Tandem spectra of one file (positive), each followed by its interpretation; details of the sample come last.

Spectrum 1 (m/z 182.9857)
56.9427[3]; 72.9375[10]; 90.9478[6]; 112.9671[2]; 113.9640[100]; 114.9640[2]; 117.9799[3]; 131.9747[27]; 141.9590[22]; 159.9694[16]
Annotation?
Reads as inorganic or metal-containing ion. (p = 0.80). Observed at 5.1 min.

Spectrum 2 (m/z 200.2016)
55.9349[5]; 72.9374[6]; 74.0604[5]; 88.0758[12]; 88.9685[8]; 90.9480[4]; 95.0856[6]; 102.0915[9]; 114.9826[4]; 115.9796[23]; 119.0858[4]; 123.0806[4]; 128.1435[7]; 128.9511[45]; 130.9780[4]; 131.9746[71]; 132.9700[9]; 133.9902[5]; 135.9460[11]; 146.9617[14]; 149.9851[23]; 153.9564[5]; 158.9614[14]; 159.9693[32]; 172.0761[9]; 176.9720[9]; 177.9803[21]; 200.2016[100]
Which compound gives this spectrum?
Reads as inorganic or metal-containing ion. (p = 0.80). Observed at 5.1 min.

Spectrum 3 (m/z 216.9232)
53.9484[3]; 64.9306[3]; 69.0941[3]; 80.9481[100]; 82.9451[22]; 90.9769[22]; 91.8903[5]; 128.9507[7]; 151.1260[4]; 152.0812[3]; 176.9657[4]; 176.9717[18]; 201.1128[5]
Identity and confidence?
Likely salt cluster ion: C2O2ClF3Na3+. (p = 0.97). Observed at 5.2 min.

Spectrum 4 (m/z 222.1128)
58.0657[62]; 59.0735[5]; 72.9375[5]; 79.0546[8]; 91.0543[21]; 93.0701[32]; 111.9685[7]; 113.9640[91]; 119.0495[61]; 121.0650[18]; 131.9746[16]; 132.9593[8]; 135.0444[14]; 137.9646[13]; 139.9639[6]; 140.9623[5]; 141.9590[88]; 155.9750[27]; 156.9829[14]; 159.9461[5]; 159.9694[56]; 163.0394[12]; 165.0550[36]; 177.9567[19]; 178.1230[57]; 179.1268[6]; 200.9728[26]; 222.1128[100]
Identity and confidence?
Tentative composition C12H16NO3+. Observed at 5.2 min.

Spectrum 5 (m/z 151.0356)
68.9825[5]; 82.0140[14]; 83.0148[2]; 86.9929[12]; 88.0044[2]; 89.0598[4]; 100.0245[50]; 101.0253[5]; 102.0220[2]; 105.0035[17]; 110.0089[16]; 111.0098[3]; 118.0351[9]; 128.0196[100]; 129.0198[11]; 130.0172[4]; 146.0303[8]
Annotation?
Likely magnesium adduct ion: MgC5H7N2O2+. (p = 0.79). Observed at 5.2 min.

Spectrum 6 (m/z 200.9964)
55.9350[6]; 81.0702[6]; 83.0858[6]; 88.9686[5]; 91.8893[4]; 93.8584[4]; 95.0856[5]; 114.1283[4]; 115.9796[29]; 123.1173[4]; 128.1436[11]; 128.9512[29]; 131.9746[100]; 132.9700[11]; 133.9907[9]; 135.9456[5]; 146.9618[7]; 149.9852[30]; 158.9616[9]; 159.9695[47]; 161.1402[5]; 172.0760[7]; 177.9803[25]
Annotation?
Reads as inorganic or metal-containing ion. (p = 0.80). Observed at 5.2 min.

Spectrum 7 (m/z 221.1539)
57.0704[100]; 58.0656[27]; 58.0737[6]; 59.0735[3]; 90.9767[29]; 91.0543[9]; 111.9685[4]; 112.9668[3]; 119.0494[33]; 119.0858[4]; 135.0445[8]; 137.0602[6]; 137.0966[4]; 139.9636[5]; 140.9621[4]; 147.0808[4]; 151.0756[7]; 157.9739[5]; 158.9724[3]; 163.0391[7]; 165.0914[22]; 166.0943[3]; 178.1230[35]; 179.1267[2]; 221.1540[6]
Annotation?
[M+H]+ of C14H20O2, probably 2,6-Di-tert-butyl-1,4-benzoquinone, CC(C)(C)C1=CC(=O)C=C(C(C)(C)C)C1=O. (p = 0.83). Observed at 5.3 min.
Annotated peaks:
  m/z 221.1540 precursor
  m/z 165.0914 C10H13O2+ (*C1=CC(=O)C=C(C(C)(C)C)C1=O)
  m/z 151.0756 C9H11O2+ loss of C5H10
  m/z 147.0808 C10H11O+ loss of C4H10O
  m/z 137.0966 C9H13O+ loss of C5H8O
  m/z 137.0602 C8H9O2+ loss of C6H12
  m/z 135.0445 C8H7O2+ loss of C6H14
  m/z 119.0858 C9H11+ loss of C5H10O2
  m/z 119.0494 C8H7O+ loss of C6H14O
  m/z 91.0543 C7H7+ loss of C7H14O2
  m/z 57.0704 C4H9+ (*C(C)(C)C)
Possible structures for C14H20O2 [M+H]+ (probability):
  2,6-Di-tert-butyl-1,4-benzoquinone, CC(C)(C)C1=CC(=O)C=C(C(C)(C)C)C1=O: 83%
  CC(C)(C)C1=CC(=O)C(C(C)(C)C)=CC1=O: 7%
  none of these: 10%

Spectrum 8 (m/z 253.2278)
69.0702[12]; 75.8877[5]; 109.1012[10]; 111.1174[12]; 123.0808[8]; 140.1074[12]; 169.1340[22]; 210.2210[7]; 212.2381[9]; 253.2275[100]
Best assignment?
Likely formula C15H28N2O ([M+H]+, ion C15H29N2O+). (p = 0.81). Observed at 5.3 min.
Annotated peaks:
  m/z 253.2275 precursor
  m/z 169.1340 C9H17N2O+ loss of C6H12
  m/z 140.1074 C8H14NO+ loss of C7H15N
  m/z 123.0808 C8H11O+ loss of C7H18N2
  m/z 111.1174 C8H15+ loss of C7H14N2O
  m/z 109.1012 C8H13+ loss of C7H16N2O
  m/z 69.0702 C5H9+ loss of C10H20N2O
Possible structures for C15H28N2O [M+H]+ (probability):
  CC(C)N1C(=O)N(C(C)C)C2CCCCCCC21: 11%
  bis(4-ethylpiperidin-1-yl)methanone, CCC1CCN(C(=O)N2CCC(CC)CC2)CC1: 4%
  bis(3-ethylpiperidin-1-yl)methanone, CCC1CCCN(C(=O)N2CCCC(CC)C2)C1: 3%
  none of these: 82%
